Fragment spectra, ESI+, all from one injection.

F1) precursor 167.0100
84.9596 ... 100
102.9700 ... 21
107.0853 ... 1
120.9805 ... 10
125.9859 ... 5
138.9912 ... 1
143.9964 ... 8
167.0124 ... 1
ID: Likely calcium adduct ion: CaC3H8N2O2Na+. Confidence 0.86. Observed at 550 s.

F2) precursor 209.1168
83.0491 ... 12 "C5H7O+"
84.9595 ... 100
85.9629 ... 16
93.0695 ... 12 "C7H9+"
102.9700 ... 17
107.0852 ... 17 "C8H11+"
111.0437 ... 21 "C6H7O2+ (loss of C6H10O)"
121.1007 ... 12
125.0595 ... 15 "C7H9O2+ (loss of C5H8O)"
125.9860 ... 12
143.9965 ... 24
145.0000 ... 14
149.0955 ... 14 "C10H13O+ (loss of C2H4O2)"
153.0542 ... 26 "C8H9O3+ (loss of C4H8)"
163.1113 ... 16 "C11H15O+ (loss of CH2O2)"
181.1217 ... 26 "C11H17O2+ (loss of CO)"
191.1060 ... 26 "C12H15O2+ (loss of H2O)"
209.1166 ... 84 "precursor"
ID: Composition C12H17O3+; not identified further. Confidence 0.99. Observed at 552 s.

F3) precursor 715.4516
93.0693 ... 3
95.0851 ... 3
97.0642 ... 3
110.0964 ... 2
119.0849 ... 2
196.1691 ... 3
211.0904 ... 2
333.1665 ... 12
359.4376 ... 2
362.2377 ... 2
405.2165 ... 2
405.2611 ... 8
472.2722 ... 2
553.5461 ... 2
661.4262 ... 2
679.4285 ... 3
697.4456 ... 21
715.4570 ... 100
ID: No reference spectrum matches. Formula: undetermined. Precursor loses 2 H2O to 679.4285. Low-mass fragments fit 119.0849 C9H11+, 110.0964 C7H12N+, 97.0642 C6H9O+, 95.0851 C7H11+, 93.0693 C7H9+. Observed at 553 s.

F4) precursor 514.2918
86.0962 ... 12 "C5H12N+"
93.0696 ... 2
104.1067 ... 2
112.1117 ... 25 "C7H14N+"
124.9994 ... 6 "C2H6O4P+"
126.1274 ... 2
131.1060 ... 1
164.1429 ... 2
184.0728 ... 100 "C5H15NO4P+"
380.2930 ... 2
398.3042 ... 9
416.3147 ... 3
478.2707 ... 2
496.2806 ... 21 "C26H43NO6P+ (loss of H2O)"
514.2914 ... 12 "precursor"
ID: Tentatively the lipid LPC 18:5 (C26H44NO7P, [M+H]+). Confidence 0.62. Observed at 554 s.

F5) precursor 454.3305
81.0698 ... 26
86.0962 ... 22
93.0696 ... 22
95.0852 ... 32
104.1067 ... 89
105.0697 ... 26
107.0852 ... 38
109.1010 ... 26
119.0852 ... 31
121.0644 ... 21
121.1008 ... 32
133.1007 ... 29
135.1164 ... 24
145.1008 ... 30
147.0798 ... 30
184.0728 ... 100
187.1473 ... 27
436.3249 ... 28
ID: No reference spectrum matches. Formula: undetermined. Low-mass fragments fit 135.1164 C10H15+, 121.0644 C8H9O+, 119.0852 C9H11+, 109.1010 C8H13+, 107.0852 C8H11+, 105.0697 C8H9+, 104.1067 C5H14NO+, 95.0852 C7H11+, 93.0696 C7H9+, 86.0962 C5H12N+, 81.0698 C6H9+. Often a marker: 104.1067 (choline); isomers are possible. Observed at 558 s.

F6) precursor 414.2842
81.0698 ... 34 "C6H9+"
93.0698 ... 26 "C7H9+"
95.0489 ... 29 "C6H7O+"
95.0853 ... 40 "C7H11+"
105.0696 ... 24 "C8H9+"
107.0853 ... 46 "C8H11+"
109.0647 ... 27 "C7H9O+"
109.1007 ... 27 "C8H13+"
119.0853 ... 35 "C9H11+"
121.0644 ... 28 "C8H9O+"
121.1008 ... 32
133.1007 ... 27
159.1167 ... 28 "C12H15+"
267.1217 ... 100
285.1329 ... 64 "C14H21O6+"
323.1837 ... 25
373.1971 ... 46
396.2187 ... 24
ID: Ion C22H40NO6+, likely [M+NH4]+ of C22H36O6; structure open. A better scan would help confirm this. Confidence 0.91. Observed at 560 s.

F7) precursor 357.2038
81.0697 ... 9 "C6H9+"
93.0696 ... 8 "C7H9+"
95.0488 ... 6 "C6H7O+"
95.0853 ... 9 "C7H11+"
105.0696 ... 6 "C8H9+"
107.0851 ... 9 "C8H11+"
109.1009 ... 10 "C8H13+"
119.0853 ... 10 "C9H11+"
131.0852 ... 6 "C10H11+"
133.1008 ... 6
145.1009 ... 9
147.1162 ... 6 "C11H15+"
157.1008 ... 6 "C12H13+"
159.1165 ... 6 "C12H15+"
339.1560 ... 7
339.1942 ... 16
339.2309 ... 7
357.2034 ... 100 "precursor"
ID: Ion C20H30NaO4+, likely [M+Na]+ of C20H30O4; structure open. A better scan would help confirm this. Confidence 0.70. Observed at 565 s.

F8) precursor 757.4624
81.0684 ... 1
93.0682 ... 1
98.0947 ... 1
105.0681 ... 1
110.0945 ... 1
112.1101 ... 2
136.1099 ... 1
230.1878 ... 1
248.2000 ... 3 "C16H26NO+"
285.2418 ... 1
308.2216 ... 1
643.4086 ... 2 "C40H55N2O5+"
661.4196 ... 5 "C40H57N2O6+ (loss of C2H8O4)"
679.4296 ... 14 "C40H59N2O7+ (loss of C2H6O3)"
697.4402 ... 29 "C40H61N2O8+ (loss of C2H4O2)"
721.4388 ... 1
739.4507 ... 10 "C42H63N2O9+ (loss of H2O)"
757.4615 ... 100 "precursor"
ID: Ion C42H65N2O10+, likely [M+H]+ of C42H64N2O10; structure open. Confidence 0.74. Observed at 565 s.
Candidates for C42H64N2O10 [M+H]+, with the chance of each: 0.05 CNCCNCC1(O)C2OC(=O)C=C2C2C(CC3(O)C2(C)CCC2C3(O)CC3CC(C(C)C4CCCC4)CCC4C(O)CCC2(C=O)C34OC(C)=O)C1O (in silico) | 0.03 CNCCNCC1(O)C2OC(=O)C=C2C2C(CC3(OC(C)=O)C2(C)CCC2C3(O)CC3CC(C(C)C4CCCC4)CCC4C(O)CCC2(C=O)C34O)C1O (in silico) | 0.03 CNCCNCC1(O)C2OC(=O)C=C2C2C(CC3(O)C2(C)CCC2C3(O)CC3CC(C(C)C4CCCC4)CCC4C(OC(C)=O)CCC2(C=O)C34O)C1O (in silico) | 0.89 none of these

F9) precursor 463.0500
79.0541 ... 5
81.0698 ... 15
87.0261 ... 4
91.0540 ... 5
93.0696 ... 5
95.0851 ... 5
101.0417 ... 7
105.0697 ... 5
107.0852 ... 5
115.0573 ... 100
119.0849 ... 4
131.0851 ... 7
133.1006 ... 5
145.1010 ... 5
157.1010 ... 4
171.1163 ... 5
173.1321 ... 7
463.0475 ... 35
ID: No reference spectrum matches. Formula: undetermined. Low-mass fragments fit 173.1321 C13H17+, 171.1163 C13H15+, 131.0851 C10H11+, 105.0697 C8H9+, 95.0851 C7H11+, 93.0696 C7H9+, 91.0540 C7H7+, 81.0698 C6H9+. Observed at 568 s.

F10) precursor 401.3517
81.0697 ... 4 "C6H9+"
84.0806 ... 41 "C5H10N+"
93.0695 ... 3
95.0854 ... 4
105.0696 ... 3
107.0852 ... 5 "C8H11+"
109.1010 ... 3
114.0910 ... 27 "C6H12NO+"
119.0849 ... 3
121.1007 ... 3
131.1176 ... 6 "C6H15N2O+"
133.1006 ... 4
143.1175 ... 100 "C7H15N2O+"
159.1163 ... 3
161.0957 ... 3
369.1671 ... 4
383.2196 ... 4
401.3533 ... 33 "precursor"
ID: Best ion formula, uncertain: C26H45N2O+. Another ion of the same compound would help confirm this. Confidence 0.58. Observed at 568 s.

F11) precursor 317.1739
81.0697 ... 18 "C6H9+"
95.0852 ... 24 "C7H11+"
105.0694 ... 23 "C8H9+"
107.0852 ... 25 "C8H11+"
109.0644 ... 15 "C7H9O+"
109.1009 ... 25 "C8H13+"
119.0851 ... 23 "C9H11+"
121.1007 ... 22
133.1006 ... 19
137.0956 ... 16 "C9H13O+"
145.1007 ... 17
159.1165 ... 17 "C12H15+"
171.1165 ... 14 "C13H15+"
197.1322 ... 16 "C15H17+"
271.1685 ... 22 "C18H23O2+ (loss of CH2O2)"
299.1627 ... 40 "C19H23O3+ (loss of H2O)"
299.1998 ... 40
317.1727 ... 100 "precursor"
ID: Composition C19H25O4+; not identified further. Confidence 1.00. Observed at 568 s.

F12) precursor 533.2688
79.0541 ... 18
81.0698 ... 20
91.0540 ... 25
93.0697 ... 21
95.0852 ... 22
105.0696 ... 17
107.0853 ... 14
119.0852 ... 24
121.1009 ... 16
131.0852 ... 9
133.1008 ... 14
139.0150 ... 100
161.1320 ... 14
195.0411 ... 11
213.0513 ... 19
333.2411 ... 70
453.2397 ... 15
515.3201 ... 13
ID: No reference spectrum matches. Formula: undetermined. Low-mass fragments fit 161.1320 C12H17+, 131.0852 C10H11+, 119.0852 C9H11+, 107.0853 C8H11+, 105.0696 C8H9+, 95.0852 C7H11+, 93.0697 C7H9+, 91.0540 C7H7+, 81.0698 C6H9+, 79.0541 C6H7+. Often a marker: 91.0540 (benzyl or tropylium); isomers are possible. Observed at 569 s.

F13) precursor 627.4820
79.0541 ... 31 "C6H7+"
81.0698 ... 87 "C6H9+"
93.0697 ... 49 "C7H9+"
95.0853 ... 100 "C7H11+"
105.0695 ... 52 "C8H9+"
107.0852 ... 37 "C8H11+"
109.1009 ... 65 "C8H13+"
119.0851 ... 34 "C9H11+"
121.1008 ... 85
123.1163 ... 33 "C9H15+"
131.0850 ... 37 "C10H11+"
133.1008 ... 43
135.1165 ... 73 "C10H15+"
145.1007 ... 35
147.1167 ... 35 "C11H15+"
149.1321 ... 43 "C11H17+"
159.1163 ... 32 "C12H15+"
519.4182 ... 38
ID: Ion C36H67O8+, likely [M+H]+ of C36H66O8; structure open. Confidence 0.84. Observed at 570 s.

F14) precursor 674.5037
97.0648 ... 3
99.0802 ... 6 "C6H11O+"
101.0958 ... 5 "C6H13O+"
115.0751 ... 14 "C6H11O2+"
117.0907 ... 100 "C6H13O2+"
157.1217 ... 2
158.1174 ... 2
159.1377 ... 1
173.1174 ... 1
175.1324 ... 41 "C9H19O3+"
233.1741 ... 14 "C12H25O4+"
251.1854 ... 1
291.2153 ... 3
349.2591 ... 1
447.3470 ... 5
448.3503 ... 2
ID: Likely PPG (11), CC(O)COC(C)COC(C)COC(C)COC(C)COC(C)COC(C)COC(C)COC(C)COC(C)COC(C)CO (C33H68O12, [M+NH4]+). Class: Organooxygen compounds. Confidence 0.71. Observed at 571 s.
Candidates for C33H68O12 [M+NH4]+, with the chance of each: 0.71 PPG (11), CC(O)COC(C)COC(C)COC(C)COC(C)COC(C)COC(C)COC(C)COC(C)COC(C)COC(C)CO | 0.29 none of these

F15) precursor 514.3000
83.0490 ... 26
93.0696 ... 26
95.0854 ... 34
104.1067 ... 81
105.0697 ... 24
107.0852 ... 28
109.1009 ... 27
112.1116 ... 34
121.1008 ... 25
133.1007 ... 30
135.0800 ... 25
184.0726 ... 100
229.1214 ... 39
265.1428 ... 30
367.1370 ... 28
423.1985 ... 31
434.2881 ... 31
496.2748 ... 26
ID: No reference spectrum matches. Ranked ion formulas (unconfirmed): C26H44NO9+ 0.67. Assuming C26H44NO9+: fragments: 434.2881 C25H40NO5+, 265.1428 C15H21O4+, 229.1214 C15H17O2+, 135.0800 C9H11O+, 109.1009 C8H13+, 107.0852 C8H11+, 105.0697 C8H9+, 95.0854 C7H11+, 93.0696 C7H9+, 83.0490 C5H7O+. Observed at 572 s.
